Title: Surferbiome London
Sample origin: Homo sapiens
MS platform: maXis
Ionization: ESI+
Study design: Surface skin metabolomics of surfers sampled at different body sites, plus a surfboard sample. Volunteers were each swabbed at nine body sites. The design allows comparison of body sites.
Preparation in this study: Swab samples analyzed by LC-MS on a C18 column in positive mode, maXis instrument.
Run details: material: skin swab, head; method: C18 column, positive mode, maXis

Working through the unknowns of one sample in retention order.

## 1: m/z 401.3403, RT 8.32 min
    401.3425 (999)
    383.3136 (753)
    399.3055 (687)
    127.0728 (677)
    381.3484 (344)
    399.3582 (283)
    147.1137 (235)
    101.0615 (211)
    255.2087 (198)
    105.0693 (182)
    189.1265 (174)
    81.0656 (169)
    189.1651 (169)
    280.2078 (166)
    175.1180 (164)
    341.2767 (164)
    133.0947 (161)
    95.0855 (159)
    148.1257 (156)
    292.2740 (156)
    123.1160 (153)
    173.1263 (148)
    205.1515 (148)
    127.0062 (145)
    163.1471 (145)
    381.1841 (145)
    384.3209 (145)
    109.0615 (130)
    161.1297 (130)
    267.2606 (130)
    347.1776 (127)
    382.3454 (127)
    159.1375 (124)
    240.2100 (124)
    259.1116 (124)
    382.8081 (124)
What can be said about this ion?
Best ion formula, uncertain: C27H45O2+. A better scan would help confirm this. Much of the strong signal is not assigned to this ion.

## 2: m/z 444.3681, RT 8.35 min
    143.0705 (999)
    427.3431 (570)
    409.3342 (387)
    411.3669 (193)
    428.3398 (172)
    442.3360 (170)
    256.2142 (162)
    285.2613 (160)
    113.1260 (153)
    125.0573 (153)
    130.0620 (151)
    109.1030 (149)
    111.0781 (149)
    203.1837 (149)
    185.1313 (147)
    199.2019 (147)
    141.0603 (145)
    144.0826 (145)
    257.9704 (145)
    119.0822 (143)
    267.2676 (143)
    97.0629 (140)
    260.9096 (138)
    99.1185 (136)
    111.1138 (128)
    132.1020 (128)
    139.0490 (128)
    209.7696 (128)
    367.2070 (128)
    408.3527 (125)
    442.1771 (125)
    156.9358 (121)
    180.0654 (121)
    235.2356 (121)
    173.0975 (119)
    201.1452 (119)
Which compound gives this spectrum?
Best ion formula, uncertain: C25H50NO5+.

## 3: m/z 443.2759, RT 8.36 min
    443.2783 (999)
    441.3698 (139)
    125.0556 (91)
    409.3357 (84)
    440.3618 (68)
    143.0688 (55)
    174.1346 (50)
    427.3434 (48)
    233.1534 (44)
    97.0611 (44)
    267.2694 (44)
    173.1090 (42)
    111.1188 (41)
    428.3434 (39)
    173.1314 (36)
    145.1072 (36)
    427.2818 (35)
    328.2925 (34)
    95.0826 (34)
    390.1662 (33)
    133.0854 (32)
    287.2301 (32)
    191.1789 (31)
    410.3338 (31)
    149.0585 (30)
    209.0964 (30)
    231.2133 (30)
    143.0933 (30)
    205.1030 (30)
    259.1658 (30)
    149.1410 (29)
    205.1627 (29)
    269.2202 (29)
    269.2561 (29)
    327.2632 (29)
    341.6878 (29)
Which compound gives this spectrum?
Fragments with one fitting formula: 173.1314 C13H17+, 145.1072 C5H13N4O+.
